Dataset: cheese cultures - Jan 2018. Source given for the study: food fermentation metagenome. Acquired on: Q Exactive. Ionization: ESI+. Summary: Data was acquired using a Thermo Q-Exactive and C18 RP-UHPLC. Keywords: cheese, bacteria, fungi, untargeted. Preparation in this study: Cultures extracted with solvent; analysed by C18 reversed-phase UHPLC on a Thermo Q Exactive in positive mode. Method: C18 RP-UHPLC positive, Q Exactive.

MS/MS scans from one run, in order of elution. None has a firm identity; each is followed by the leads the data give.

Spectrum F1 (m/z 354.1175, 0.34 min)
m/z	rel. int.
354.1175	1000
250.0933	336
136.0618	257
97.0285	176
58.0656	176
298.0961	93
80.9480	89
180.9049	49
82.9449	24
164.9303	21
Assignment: By mass alone: 136.0618 C5H6N5+, 97.0285 C5H5O2+, 58.0656 C3H8N+. Commonly read as 136.0618 (protonated adenine), though other structures fit. No formula scored well. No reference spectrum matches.

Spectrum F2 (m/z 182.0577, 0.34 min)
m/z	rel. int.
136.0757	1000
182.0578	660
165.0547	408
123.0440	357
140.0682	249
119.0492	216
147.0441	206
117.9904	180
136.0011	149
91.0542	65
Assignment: By mass alone: 123.0440 C7H7O2+, 91.0542 C7H7+. No formula scored well. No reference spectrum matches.

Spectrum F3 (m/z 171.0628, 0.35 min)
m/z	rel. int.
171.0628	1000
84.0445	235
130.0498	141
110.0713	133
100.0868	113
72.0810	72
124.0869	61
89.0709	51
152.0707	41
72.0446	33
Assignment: Best ion formula, uncertain: C6H12NaO4+. The call may need more than this one scan.

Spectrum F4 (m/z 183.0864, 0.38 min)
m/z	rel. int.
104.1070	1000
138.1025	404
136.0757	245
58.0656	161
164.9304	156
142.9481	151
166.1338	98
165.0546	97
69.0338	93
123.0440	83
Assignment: Ion formula C6H15O6+; adduct and structure open. This scan alone may not settle the call. Much of the strong signal is not assigned to this ion.

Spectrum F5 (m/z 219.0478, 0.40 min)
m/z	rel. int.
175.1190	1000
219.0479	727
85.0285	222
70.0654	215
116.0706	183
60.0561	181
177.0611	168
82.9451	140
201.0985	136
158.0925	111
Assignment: No formula scored well. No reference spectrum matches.

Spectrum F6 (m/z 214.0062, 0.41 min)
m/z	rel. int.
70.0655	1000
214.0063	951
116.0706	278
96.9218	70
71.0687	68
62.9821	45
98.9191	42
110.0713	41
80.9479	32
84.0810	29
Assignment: No formula scored well. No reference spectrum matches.

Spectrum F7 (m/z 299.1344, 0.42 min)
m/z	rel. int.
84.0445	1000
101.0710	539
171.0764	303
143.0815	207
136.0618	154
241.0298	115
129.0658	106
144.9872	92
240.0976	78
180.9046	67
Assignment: Likely formula C12H18N4O5 ([M+H]+, ion C12H19N4O5+).
Peak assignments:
  84.0445 C4H6NO+
  101.0710 C4H9N2O+
  129.0658 C5H9N2O2+
  143.0815 C6H11N2O2+
  144.9872 C3HN2O5+
  171.0764 C7H11N2O3+
  240.0976 C10H14N3O4+ (loss of C2H5NO)
Ranked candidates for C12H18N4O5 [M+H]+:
  0.16 CC(=O)NC(CCC(N)=O)C(=O)NC1CCC(=O)NC1=O (in silico)
  0.03 CC(=O)NC(CCC(N)=O)C(=O)NC(=O)C1CCC(=O)N1 (in silico)
  0.81 something else

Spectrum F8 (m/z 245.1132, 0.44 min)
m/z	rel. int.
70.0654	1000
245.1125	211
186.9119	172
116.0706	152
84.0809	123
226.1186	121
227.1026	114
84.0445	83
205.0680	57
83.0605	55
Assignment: [M+H]+ of C10H16N2O5; a weak lead is Prolylglutamic acid, O=C(O)CCC(NC(=O)C1CCCN1)C(=O)O or something close to it.
Peak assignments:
  70.0654 C4H8N+
  83.0605 C4H7N2+
  84.0445 C4H6NO+
  84.0809 C5H10N+
  116.0706 C5H10NO2+
  227.1026 C10H15N2O4+ (loss of H2O)
  245.1125 C10H17N2O5+ precursor
Ranked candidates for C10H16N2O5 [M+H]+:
  0.61 Prolylglutamic acid, O=C(O)CCC(NC(=O)C1CCCN1)C(=O)O
  0.39 something else

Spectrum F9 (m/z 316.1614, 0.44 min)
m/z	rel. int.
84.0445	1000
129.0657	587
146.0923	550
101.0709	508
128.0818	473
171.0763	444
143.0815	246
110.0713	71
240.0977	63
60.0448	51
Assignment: [M+H]+ of C12H21N5O5; a weak lead is N2-Acetyl-glutaminyl-glutamamide, CC(=O)NC(CCC(N)=O)C(=O)NC(CCC(N)=O)C(N)=O or something close to it.
Peak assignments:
  60.0448 C2H6NO+
  84.0445 C4H6NO+
  101.0709 C4H9N2O+
  110.0713 C5H8N3+
  128.0818 C5H10N3O+
  129.0657 C5H9N2O2+
  143.0815 C6H11N2O2+
  146.0923 C5H12N3O2+
  171.0763 C7H11N2O3+
  240.0977 C10H14N3O4+ (loss of C2H8N2O)
Ranked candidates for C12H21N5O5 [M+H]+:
  0.57 N2-Acetyl-glutaminyl-glutamamide, CC(=O)NC(CCC(N)=O)C(=O)NC(CCC(N)=O)C(N)=O
  0.43 something else

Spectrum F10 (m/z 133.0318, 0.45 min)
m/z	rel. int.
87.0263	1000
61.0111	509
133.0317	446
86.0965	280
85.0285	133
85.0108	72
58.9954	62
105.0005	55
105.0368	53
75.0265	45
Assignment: Mass differences fit CH2O2 to 87.0263, CH4S to 85.0285. By mass alone: 85.0285 C4H5O2+. No formula scored well. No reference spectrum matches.

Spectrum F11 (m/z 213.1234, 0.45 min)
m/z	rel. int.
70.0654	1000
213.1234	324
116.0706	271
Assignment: [M+H]+ of C10H16N2O3; a weak lead is Pro-Pro, O=C(O)C1CCCN1C(=O)C1CCCN1 or something close to it.
Peak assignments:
  70.0654 C4H8N+
  116.0706 C5H10NO2+ (loss of C5H7NO)
  213.1234 C10H17N2O3+ precursor
Ranked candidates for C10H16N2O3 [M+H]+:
  0.48 Pro-Pro, O=C(O)C1CCCN1C(=O)C1CCCN1
  0.52 something else

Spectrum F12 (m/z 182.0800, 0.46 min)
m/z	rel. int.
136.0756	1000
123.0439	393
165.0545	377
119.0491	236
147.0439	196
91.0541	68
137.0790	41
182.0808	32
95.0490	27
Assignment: [M+H]+ of C9H11NO3, probably Tyrosine, NC(Cc1ccc(O)cc1)C(=O)O. Likely class: Carboxylic acids and derivatives.
Peak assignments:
  91.0541 C7H7+ benzyl/tropylium
  119.0491 C8H7O+ (loss of CH5NO2)
  123.0439 C7H7O2+ (loss of C2H5NO)
  136.0756 C8H10NO+ tyrosine immonium
  147.0439 C9H7O2+ (loss of H2O + NH3)
  165.0545 C9H9O3+ (loss of NH3)
  182.0808 C9H12NO3+ precursor
Ranked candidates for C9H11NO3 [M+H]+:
  0.74 Tyrosine, NC(Cc1ccc(O)cc1)C(=O)O
  0.26 something else

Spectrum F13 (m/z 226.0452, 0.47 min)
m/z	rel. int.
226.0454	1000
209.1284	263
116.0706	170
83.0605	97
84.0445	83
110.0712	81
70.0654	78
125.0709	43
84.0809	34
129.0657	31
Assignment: By mass alone: 129.0657 C5H9N2O2+, 84.0445 C4H6NO+, 83.0605 C4H7N2+. Commonly read as 84.0445 (glutamate or glutamine fragment), though other structures fit. No formula scored well. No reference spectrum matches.

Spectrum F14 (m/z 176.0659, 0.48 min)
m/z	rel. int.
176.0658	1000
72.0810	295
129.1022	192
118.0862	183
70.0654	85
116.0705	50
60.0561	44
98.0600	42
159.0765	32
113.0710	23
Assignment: By mass alone: 113.0710 C5H9N2O+, 98.0600 C5H8NO+. No formula scored well. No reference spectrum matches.

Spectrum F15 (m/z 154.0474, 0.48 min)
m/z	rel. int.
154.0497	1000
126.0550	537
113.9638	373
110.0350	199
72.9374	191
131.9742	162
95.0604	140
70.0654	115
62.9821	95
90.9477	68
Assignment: Likely formula C7H7NO3 ([M+H]+, ion C7H8NO3+).

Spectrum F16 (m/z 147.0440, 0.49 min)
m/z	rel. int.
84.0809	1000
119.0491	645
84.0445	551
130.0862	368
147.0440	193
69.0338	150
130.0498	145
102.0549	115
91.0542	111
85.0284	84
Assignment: Mass differences fit CO to 119.0491. By mass alone: 91.0542 C7H7+, 84.0809 C5H10N+, 84.0445 C4H6NO+, 69.0338 C4H5O+. Commonly read as 84.0809 (lysine or pipecolate immonium), 84.0445 (glutamate or glutamine fragment), though other structures fit. No formula scored well. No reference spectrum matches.

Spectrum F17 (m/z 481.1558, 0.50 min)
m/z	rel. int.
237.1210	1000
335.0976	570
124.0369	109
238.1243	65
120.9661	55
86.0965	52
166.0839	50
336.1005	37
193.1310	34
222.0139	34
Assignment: Mass differences fit C6H10O4 to 335.0976. By mass alone: 86.0965 C5H12N+. Candidate ion formulas, none certain: C22H30N2O6PS+ (94% of fragment height). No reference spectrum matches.

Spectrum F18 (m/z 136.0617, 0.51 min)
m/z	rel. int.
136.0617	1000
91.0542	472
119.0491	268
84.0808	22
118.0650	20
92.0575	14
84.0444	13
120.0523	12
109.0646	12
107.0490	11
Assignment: Ion formula C5H6N5+; adduct and structure open.

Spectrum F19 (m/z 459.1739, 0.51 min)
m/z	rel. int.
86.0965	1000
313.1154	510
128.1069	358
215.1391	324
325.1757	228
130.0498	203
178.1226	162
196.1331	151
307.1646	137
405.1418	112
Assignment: Mass differences fit 3 H2O to 405.1418, C6H10O4 to 313.1154. By mass alone: 130.0498 C5H8NO3+, 128.1069 C7H14NO+, 86.0965 C5H12N+. Commonly read as 86.0965 (leucine or isoleucine immonium), though other structures fit. Candidate ion formulas, none certain: C21H28N2NaO8+ (97% of fragment height). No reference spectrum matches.

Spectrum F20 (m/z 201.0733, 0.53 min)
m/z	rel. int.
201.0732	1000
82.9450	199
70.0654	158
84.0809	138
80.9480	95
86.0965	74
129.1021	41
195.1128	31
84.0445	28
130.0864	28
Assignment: By mass alone: 84.0445 C4H6NO+, 70.0654 C4H8N+. Commonly read as 70.0654 (proline immonium), though other structures fit. No formula scored well. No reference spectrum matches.

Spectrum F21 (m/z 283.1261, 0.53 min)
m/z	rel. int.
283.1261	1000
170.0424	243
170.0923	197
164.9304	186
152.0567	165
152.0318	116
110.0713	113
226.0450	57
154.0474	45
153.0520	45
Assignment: Best ion formula, uncertain: C11H20N2NaO5+. This scan alone may not settle the call.
Peak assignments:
  152.0318 C5H7NNaO3+
  153.0520 C6H10NaO3+
  154.0474 C5H9NNaO3+
  170.0424 C5H9NNaO4+
  283.1261 C11H20N2NaO5+ precursor

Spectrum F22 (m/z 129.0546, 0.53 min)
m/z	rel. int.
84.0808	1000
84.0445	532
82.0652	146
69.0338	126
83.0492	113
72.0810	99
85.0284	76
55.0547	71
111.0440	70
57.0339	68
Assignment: Mass differences fit CH2O2 to 83.0492, C2H4O2 to 69.0338. By mass alone: 111.0440 C6H7O2+, 85.0284 C4H5O2+, 84.0445 C4H6NO+, 83.0492 C5H7O+, 69.0338 C4H5O+, 57.0339 C3H5O+, 55.0547 C4H7+. Commonly read as 84.0445 (glutamate or glutamine fragment), though other structures fit. No formula scored well. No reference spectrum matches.

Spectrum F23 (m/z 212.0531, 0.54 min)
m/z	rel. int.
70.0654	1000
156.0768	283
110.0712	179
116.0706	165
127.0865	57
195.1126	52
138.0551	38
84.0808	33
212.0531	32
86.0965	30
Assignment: [M+Na]+ of C7H11NO5, probably N-acetyl-dl-glutamic acid, CC(=O)NC(CCC(=O)O)C(=O)O. Another ion of the same compound would help confirm this.
Peak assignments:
  70.0654 C4H8N+
  116.0706 C5H10NO2+ (loss of C2HNaO3)
  212.0531 C7H11NNaO5+ precursor

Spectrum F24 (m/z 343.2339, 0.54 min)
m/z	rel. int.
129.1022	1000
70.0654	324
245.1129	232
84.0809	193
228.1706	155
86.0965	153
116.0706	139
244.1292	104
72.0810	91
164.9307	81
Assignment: [M+H]+ of C16H30N4O4; a weak lead is Lys-Val-Pro, CC(C)C(NC(=O)C(N)CCCCN)C(=O)N1CCCC1C(=O)O or something close to it.
Peak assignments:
  70.0654 C4H8N+
  72.0810 C4H10N+
  84.0809 C5H10N+
  86.0965 C5H12N+
  116.0706 C5H10NO2+
  129.1022 C6H13N2O+
  228.1706 C11H22N3O2+
  244.1292 C10H18N3O4+ (loss of C6H13N)
Ranked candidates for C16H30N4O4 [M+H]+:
  0.67 Lys-Val-Pro, CC(C)C(NC(=O)C(N)CCCCN)C(=O)N1CCCC1C(=O)O
  0.33 something else

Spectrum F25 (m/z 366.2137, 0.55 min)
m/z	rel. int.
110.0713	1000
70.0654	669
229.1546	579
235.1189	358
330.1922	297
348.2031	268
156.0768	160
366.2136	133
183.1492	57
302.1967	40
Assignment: Likely formula C17H27N5O4 ([M+H]+, ion C17H28N5O4+).
Peak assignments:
  70.0654 C4H8N+
  110.0713 C5H8N3+
  156.0768 C6H10N3O2+
  183.1492 C10H19N2O+
  229.1546 C11H21N2O3+
  235.1189 C11H15N4O2+
  302.1967 C16H24N5O+ (loss of CH2O2 + H2O)
  330.1922 C17H24N5O2+ (loss of 2 H2O)
  348.2031 C17H26N5O3+ (loss of H2O)
  366.2136 C17H28N5O4+ precursor
Ranked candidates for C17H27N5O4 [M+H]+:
  0.28 CC(C)CC(NC(=O)C1CCCN1C(=O)C(N)Cc1cnc[nH]1)C(=O)O
  0.17 CCC(C)C(NC(=O)C1CCCN1C(=O)C(N)Cc1cnc[nH]1)C(=O)O
  0.55 something else

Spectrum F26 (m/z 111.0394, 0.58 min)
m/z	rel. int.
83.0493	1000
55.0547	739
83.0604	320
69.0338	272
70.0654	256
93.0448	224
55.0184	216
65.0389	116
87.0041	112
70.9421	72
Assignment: No formula scored well. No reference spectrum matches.

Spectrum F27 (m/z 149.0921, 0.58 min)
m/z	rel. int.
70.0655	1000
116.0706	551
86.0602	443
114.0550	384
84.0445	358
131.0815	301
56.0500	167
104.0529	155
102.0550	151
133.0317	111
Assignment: [M+H]+ of C5H12N2O3; best candidate, uncertain: NC(CCCNO)C(=O)O.
Peak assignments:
  56.0500 C3H6N+ (loss of C2H7NO3)
  70.0655 C4H8N+ (loss of CH5NO3)
  84.0445 C4H6NO+ (loss of CH7NO2)
  86.0602 C4H8NO+ (loss of CH5NO2)
  102.0550 C4H8NO2+ (loss of CH5NO)
  114.0550 C5H8NO2+ (loss of H2O + NH3)
  131.0815 C5H11N2O2+ (loss of H2O)
Ranked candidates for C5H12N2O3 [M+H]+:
  0.63 NC(CCCNO)C(=O)O
  0.37 something else

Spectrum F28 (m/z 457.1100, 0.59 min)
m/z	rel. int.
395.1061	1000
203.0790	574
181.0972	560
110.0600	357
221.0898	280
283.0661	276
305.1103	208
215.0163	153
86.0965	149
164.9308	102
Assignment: By mass alone: 110.0600 C6H8NO+, 86.0965 C5H12N+. Candidate ion formulas, none certain: C19H25N2O7S2+ (95% of fragment height). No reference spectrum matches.

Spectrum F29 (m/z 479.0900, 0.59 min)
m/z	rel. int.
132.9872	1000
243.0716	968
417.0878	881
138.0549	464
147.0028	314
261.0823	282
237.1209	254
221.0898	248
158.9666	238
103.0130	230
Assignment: By mass alone: 138.0549 C7H8NO2+. No formula scored well. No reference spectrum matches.

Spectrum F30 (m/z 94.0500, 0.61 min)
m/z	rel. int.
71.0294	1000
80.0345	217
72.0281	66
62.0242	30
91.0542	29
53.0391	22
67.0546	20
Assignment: Best ion formula, uncertain: C2H8NO3+. Another ion of the same compound would help confirm this. Much of the strong signal is not assigned to this ion.

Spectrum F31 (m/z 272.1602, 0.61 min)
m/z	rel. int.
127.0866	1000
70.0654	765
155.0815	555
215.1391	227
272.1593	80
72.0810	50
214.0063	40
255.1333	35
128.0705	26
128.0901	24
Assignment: [M+H]+ of C12H21N3O4; a weak lead is Gly-Pro-Val, CC(C)C(NC(=O)C1CCCN1C(=O)CN)C(=O)O or something close to it.
Peak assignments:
  70.0654 C4H8N+
  72.0810 C4H10N+
  127.0866 C6H11N2O+
  155.0815 C7H11N2O2+
  215.1391 C10H19N2O3+ (loss of C2H3NO)
  272.1593 C12H22N3O4+ precursor
Ranked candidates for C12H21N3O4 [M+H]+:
  0.68 Gly-Pro-Val, CC(C)C(NC(=O)C1CCCN1C(=O)CN)C(=O)O
  0.32 something else

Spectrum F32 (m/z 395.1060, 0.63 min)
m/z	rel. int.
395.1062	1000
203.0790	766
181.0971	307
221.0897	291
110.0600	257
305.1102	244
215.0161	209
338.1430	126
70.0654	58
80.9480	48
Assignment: By mass alone: 110.0600 C6H8NO+, 70.0654 C4H8N+. Candidate ion formulas, none certain: C15H20N2NaO9+ (83% of fragment height). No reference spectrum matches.

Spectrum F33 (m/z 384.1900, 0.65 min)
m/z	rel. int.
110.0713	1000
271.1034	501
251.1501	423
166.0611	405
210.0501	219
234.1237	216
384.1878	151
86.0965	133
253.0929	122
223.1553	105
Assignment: [M+H]+ of C16H25N5O6; a weak lead is CCC(C)C(N)C(=O)NC(Cc1cnc[nH]1)C(=O)NC(CC(=O)O)C(=O)O or something close to it. Likely class: Polypeptides.
Peak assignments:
  86.0965 C5H12N+
  110.0713 C5H8N3+
  166.0611 C7H8N3O2+
  210.0501 C8H8N3O4+
  223.1553 C11H19N4O+
  234.1237 C12H16N3O2+
  251.1501 C12H19N4O2+
  253.0929 C10H13N4O4+
  271.1034 C10H15N4O5+
  384.1878 C16H26N5O6+ precursor
Ranked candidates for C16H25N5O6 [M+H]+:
  0.11 CCC(C)C(N)C(=O)NC(Cc1cnc[nH]1)C(=O)NC(CC(=O)O)C(=O)O
  0.03 CC(C)CC(N)C(=O)NC(Cc1cnc[nH]1)C(=O)NC(CC(=O)O)C(=O)O
  0.86 something else

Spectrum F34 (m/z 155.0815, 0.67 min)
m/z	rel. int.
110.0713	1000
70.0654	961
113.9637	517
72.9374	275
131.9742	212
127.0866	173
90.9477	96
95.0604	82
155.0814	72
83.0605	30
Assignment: Ion formula C7H11N2O2+; adduct and structure open.
